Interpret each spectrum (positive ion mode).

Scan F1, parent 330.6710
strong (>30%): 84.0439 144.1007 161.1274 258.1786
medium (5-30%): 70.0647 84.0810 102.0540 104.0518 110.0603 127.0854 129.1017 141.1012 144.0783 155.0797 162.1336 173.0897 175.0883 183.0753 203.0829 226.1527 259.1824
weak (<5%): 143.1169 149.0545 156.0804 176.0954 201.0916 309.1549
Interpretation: Fragments with one fitting formula: 102.0540 C4H8NO2+, 84.0810 C5H10N+, 84.0439 C4H6NO+, 70.0647 C4H8N+. No confident formula. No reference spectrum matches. tR 1.3 min.

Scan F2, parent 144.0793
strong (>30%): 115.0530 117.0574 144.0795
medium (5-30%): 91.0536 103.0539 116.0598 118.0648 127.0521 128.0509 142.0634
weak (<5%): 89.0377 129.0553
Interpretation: Neutral losses: NH3 to 127.0521. Fragments with one fitting formula: 118.0648 C8H8N+, 103.0539 C8H7+. No confident formula. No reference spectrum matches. tR 1.3 min.

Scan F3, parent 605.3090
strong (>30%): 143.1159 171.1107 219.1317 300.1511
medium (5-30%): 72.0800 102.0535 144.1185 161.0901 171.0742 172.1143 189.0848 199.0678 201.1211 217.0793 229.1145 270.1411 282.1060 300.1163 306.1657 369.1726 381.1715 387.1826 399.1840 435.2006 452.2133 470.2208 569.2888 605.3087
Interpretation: Ion C25H45N6O11+, likely [M+H]+ of C25H44N6O11; structure open. Confidence 0.84. tR 1.6 min.
Peak formulas, by exact mass: 72.0800 = C4H10N+ | 171.0742 = C5H9N5O2+• | 229.1145 = C5H17N4O6+ | 270.1411 = C7H20N5O6+ | 306.1657 = C12H24N3O6+ | 452.2133 = C19H34NO11+ | 569.2888 = C25H41N6O9+ loss of 2 H2O | 605.3087 = precursor

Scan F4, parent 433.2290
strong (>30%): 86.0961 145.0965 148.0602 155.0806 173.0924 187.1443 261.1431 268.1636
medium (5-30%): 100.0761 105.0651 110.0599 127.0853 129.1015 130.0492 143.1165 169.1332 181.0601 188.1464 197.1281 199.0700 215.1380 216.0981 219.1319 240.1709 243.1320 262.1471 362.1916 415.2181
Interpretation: Ion C18H33N4O8+, likely [M+H]+ of C18H32N4O8; structure open. Confidence 0.89. tR 0.9 min.
Candidates for C18H32N4O8 [M+H]+, with the chance of each: CC(C)CC(NC(=O)C(NC(=O)C(C)N)C(C)O)C(=O)NC(CCC(=O)O)C(=O)O (in silico) (0.14) | none of these (0.86)
Peak formulas, by exact mass: 86.0961 = C5H12N+ | 100.0761 = C5H10NO+ | 105.0651 = C3H9N2O2+ | 110.0599 = C6H8NO+ | 127.0853 = C6H11N2O+ | 130.0492 = C5H8NO3+ | 145.0965 = C6H13N2O2+ | 148.0602 = C5H10NO4+ | 155.0806 = C7H11N2O2+ | 169.1332 = C9H17N2O+ | 173.0924 = C7H13N2O3+ | 181.0601 = C8H9N2O3+ | 187.1443 = C9H19N2O2+ | 197.1281 = C10H17N2O2+ | 199.0700 = C8H11N2O4+ | 215.1380 = C10H19N2O3+ | 216.0981 = C8H14N3O4+ | 240.1709 = C12H22N3O2+ | 243.1320 = C11H19N2O4+ | 261.1431 = C11H21N2O5+ | 268.1636 = C13H22N3O3+ | 362.1916 = C15H28N3O7+ loss of C3H5NO | 415.2181 = C18H31N4O7+ loss of H2O

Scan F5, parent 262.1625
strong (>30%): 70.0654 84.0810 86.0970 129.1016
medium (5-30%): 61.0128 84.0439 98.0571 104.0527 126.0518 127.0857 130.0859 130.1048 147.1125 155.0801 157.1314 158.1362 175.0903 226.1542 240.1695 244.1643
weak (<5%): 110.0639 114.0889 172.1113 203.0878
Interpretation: Fragments with one fitting formula: 86.0970 C5H12N+, 84.0810 C5H10N+, 84.0439 C4H6NO+, 70.0654 C4H8N+. No confident formula. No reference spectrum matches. tR 1.0 min.

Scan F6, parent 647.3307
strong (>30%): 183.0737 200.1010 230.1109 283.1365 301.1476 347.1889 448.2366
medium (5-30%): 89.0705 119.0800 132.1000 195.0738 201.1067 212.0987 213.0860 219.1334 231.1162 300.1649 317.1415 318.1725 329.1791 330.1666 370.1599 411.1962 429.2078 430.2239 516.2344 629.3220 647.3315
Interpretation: Neutral losses: H2O to 629.3220. Fragments with one fitting formula: 89.0705 C3H9N2O+. No confident formula. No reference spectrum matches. tR 1.4 min.

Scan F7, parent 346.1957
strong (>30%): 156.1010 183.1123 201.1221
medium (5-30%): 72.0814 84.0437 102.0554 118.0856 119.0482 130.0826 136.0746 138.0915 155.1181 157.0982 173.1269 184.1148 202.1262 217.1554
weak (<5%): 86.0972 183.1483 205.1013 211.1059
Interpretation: Ion C15H28N3O6+, likely [M+H]+ of C15H27N3O6; structure open. Confidence 0.84. tR 1.0 min.
Candidates for C15H27N3O6 [M+H]+, with the chance of each: Glu-Val-Val, CC(C)C(NC(=O)C(NC(=O)C(N)CCC(=O)O)C(C)C)C(=O)O (0.47) | none of these (0.53)
Peak formulas, by exact mass: 72.0814 = C4H10N+ | 84.0437 = C4H6NO+ | 86.0972 = C5H12N+ | 102.0554 = C4H8NO2+ | 118.0856 = C5H12NO2+ | 119.0482 = C8H7O+ | 136.0746 = C8H10NO+ | 138.0915 = C8H12NO+ | 155.1181 = C8H15N2O+ | 156.1010 = C8H14NO2+ | 157.0982 = C7H13N2O2+ | 183.1123 = C9H15N2O2+ | 183.1483 = C10H19N2O+ | 201.1221 = C9H17N2O3+ | 217.1554 = C10H21N2O3+

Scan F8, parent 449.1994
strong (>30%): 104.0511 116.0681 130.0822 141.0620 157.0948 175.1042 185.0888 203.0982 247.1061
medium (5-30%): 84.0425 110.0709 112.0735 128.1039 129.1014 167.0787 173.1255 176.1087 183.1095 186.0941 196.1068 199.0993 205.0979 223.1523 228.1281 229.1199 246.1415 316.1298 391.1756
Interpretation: No confident formula. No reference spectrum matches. tR 2.1 min.

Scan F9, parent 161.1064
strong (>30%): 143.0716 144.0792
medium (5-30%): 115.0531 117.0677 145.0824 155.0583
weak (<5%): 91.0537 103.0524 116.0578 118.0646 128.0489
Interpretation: Tentative composition C10H13N2+. This ion alone may not settle the call. tR 1.3 min.

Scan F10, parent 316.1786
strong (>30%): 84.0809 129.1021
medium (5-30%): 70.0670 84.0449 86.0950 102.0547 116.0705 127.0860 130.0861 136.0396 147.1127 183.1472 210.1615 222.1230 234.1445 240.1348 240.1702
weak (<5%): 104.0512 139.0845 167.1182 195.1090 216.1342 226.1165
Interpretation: Fragments with one fitting formula: 116.0705 C5H10NO2+, 102.0547 C4H8NO2+, 84.0809 C5H10N+, 84.0449 C4H6NO+. No confident formula. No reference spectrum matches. tR 0.7 min.

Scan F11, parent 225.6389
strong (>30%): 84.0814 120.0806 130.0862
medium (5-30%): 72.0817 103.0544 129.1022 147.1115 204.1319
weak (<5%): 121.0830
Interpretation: No confident formula. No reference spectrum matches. tR 0.8 min.

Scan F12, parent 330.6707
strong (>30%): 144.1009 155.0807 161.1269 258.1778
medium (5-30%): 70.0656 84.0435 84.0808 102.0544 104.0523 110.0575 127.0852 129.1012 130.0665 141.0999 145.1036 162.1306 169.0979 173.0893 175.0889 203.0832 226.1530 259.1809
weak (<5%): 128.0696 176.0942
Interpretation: Fragments with one fitting formula: 102.0544 C4H8NO2+, 84.0808 C5H10N+, 70.0656 C4H8N+. No confident formula. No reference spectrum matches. tR 1.3 min.

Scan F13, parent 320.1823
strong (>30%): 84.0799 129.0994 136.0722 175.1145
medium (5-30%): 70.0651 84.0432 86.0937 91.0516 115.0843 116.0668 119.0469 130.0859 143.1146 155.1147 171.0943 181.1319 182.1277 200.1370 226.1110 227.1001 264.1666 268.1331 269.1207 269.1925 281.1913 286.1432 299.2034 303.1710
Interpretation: Tentative composition C13H26N3O6+. The call may need more than this one scan. tR 2.0 min.

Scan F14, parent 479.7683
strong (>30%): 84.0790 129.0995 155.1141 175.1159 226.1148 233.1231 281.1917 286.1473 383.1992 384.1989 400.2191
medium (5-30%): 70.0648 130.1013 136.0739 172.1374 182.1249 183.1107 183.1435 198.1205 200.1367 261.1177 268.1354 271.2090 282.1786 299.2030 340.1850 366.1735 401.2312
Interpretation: Fragments with one fitting formula: 70.0648 C4H8N+. No confident formula. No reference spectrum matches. tR 2.1 min.

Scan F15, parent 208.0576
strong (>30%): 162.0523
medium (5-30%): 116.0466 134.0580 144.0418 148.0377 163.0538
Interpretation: Neutral losses: CH2O2 to 162.0523, CH2O2 + H2O to 144.0418, C2H2O3 to 134.0580. Formula candidates: C8H11NNaO4+ (score 0.11, explains 91%). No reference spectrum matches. tR 1.8 min.

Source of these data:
Organism: Mus musculus
Mass spectrometer: impact
Preparation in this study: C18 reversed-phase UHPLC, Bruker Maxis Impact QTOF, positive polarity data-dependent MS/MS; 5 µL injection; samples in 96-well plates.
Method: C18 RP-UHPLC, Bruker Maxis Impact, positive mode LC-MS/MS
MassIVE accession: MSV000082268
